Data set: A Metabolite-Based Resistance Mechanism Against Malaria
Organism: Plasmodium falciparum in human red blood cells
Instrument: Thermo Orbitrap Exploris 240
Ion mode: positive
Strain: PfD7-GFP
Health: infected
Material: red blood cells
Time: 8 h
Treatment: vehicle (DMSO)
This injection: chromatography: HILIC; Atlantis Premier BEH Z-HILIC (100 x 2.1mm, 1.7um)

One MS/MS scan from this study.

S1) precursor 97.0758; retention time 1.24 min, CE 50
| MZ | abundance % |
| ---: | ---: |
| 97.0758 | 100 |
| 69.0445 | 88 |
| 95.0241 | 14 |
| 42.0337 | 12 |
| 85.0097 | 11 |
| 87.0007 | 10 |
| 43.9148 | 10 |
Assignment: C5H9N2+; most likely C5H8N2 as [M+H]+. No structure assigned. A better scan would help confirm this. (p = 0.77) The spectrum may be mixed.
Annotated peaks: 42.0337 C2H4N+ loss of C3H5N; 69.0445 C3H5N2+ loss of C2H4; 97.0758 C5H9N2+ precursor
Candidates for C5H8N2 [M+H]+, with the chance of each: 1-ethylimidazole, CCn1ccnc1 10%; 1-ethylpyrazole, CCn1cccn1 5%; Pyrrolidine-1-carbonitrile, N#CN1CCCC1 4%; other 81%
